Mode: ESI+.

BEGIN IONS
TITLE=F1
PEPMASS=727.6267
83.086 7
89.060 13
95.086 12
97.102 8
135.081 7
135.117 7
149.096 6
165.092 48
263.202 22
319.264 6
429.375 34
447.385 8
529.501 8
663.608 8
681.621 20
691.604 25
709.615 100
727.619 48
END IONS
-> Neutral losses: H2O to 709.615, 2 H2O to 691.604, CH2O2 to 681.621. Low-mass fragments fit 97.102 C7H13+, 95.086 C7H11+, 89.060 C4H9O2+. No formula scored well. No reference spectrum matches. Observed at 556 s. Collision energy 35.

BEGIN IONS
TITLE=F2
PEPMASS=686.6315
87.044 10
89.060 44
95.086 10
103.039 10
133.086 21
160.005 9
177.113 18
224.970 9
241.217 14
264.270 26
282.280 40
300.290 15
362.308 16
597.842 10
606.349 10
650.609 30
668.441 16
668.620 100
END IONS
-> Neutral losses: H2O to 668.620, 2 H2O to 650.609. Tentatively the lipid Cer 41:0;O5 (C41H83NO6, [M+H]+). Confidence 0.86. Observed at 552 s. Collision energy 35.

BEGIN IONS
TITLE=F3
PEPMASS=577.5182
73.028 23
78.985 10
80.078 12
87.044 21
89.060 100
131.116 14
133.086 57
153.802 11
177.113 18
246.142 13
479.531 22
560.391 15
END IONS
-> Ion formula C37H69O4+; adduct and structure open. Class: Glycerolipids. A better scan would help confirm this. Confidence 0.91. Observed at 552 s. Collision energy 35.

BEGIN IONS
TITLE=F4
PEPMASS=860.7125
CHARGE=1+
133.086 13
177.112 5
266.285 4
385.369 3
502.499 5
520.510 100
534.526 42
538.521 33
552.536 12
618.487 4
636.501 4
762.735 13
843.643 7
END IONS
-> Best ion formula, uncertain: C49H99NO8P+. Confidence 0.58. The spectrum may be mixed. Observed at 555 s. Collision energy 35.

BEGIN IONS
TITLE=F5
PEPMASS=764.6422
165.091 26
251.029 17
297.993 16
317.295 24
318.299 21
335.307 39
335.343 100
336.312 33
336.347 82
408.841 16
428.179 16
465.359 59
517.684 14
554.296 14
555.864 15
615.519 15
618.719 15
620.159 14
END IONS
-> Ion formula C46H86NO7+; adduct and structure open. A better scan would help confirm this. Much of the strong signal is not assigned to this ion. Observed at 554 s. Collision energy 35.

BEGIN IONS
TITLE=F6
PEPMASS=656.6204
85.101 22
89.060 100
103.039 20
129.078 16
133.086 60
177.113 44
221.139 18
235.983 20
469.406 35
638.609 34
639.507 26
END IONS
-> Neutral losses: H2O to 638.609. Probably Cer 40:0;O4, C40H81NO5, as [M+H]+. Confidence 0.89. The spectrum may be mixed. Observed at 553 s. Collision energy 35.

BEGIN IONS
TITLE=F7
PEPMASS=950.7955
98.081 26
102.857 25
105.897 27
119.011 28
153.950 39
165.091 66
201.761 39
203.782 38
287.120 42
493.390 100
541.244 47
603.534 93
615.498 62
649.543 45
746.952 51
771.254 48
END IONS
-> Best ion formula, uncertain: C57H109NO7P+. Observed at 557 s. Collision energy 35.

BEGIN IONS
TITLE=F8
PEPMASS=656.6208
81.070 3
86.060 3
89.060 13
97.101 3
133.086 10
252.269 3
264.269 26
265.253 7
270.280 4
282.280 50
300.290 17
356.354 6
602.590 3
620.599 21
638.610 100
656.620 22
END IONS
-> Neutral losses: H2O to 638.610, 2 H2O to 620.599. Tentatively the lipid Cer 40:0;O4 (C40H81NO5, [M+H]+). Confidence 0.54. Observed at 556 s. Collision energy 35.

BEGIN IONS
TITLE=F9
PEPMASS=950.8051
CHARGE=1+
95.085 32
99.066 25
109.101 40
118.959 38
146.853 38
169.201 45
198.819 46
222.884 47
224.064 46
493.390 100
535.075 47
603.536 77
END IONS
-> Best ion formula, uncertain: C57H108NO9+. Observed at 552 s. Collision energy 35.

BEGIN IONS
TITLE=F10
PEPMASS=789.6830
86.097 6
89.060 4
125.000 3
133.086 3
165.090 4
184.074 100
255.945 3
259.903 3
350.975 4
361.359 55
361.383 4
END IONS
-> Probably SM 40:0;O2, C45H93N2O6P, as [M+H]+. Confidence 0.85. The spectrum may be mixed. Observed at 553 s. Collision energy 35.

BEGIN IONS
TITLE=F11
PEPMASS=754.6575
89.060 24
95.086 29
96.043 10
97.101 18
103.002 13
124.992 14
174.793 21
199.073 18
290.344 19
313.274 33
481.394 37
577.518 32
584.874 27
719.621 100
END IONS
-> Neutral losses: H2O + NH3 to 719.621. Best ion formula, uncertain: C45H88NO7+. Confidence 0.66. Observed at 552 s. Collision energy 35.

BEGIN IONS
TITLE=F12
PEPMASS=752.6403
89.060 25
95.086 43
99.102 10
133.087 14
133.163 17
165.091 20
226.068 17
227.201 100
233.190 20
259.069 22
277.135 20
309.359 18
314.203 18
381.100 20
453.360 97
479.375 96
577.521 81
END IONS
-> Best ion formula, uncertain: C45H86NO7+. Observed at 556 s. Collision energy 35.

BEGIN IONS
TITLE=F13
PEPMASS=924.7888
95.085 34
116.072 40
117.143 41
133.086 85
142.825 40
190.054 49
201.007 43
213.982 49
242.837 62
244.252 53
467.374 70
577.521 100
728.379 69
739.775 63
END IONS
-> Best ion formula, uncertain: C55H106NO9+. A better scan would help confirm this. Observed at 553 s. Collision energy 35.

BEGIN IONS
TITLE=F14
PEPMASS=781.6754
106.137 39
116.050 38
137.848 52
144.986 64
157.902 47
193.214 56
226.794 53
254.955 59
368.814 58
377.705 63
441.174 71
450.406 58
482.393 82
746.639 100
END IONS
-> Neutral losses: H2O + NH3 to 746.639. Best ion formula, uncertain: C47H90NO7+. The selected precursor is its M+1 isotope peak. Observed at 553 s. Collision energy 35.

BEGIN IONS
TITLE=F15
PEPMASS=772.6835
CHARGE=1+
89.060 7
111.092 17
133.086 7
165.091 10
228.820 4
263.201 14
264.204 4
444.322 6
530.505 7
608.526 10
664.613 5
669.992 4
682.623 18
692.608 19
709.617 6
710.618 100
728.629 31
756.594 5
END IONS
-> Best ion formula, uncertain: C49H90NO5+. A better scan would help confirm this. Observed at 553 s. Collision energy 35.

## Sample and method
Sample origin: Homo sapiens
Acquired on: Obitrap ID-X Tribrid
Study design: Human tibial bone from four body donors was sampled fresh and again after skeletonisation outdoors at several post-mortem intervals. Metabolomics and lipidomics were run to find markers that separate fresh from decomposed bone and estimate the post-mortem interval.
Run details: time: 219 days post-mortem; decomposition stage: Skeletonised; clinical group: deceased body donor; method: reversed-phase C18, positive ESI, lipidomics; material: tibial bone
Dataset: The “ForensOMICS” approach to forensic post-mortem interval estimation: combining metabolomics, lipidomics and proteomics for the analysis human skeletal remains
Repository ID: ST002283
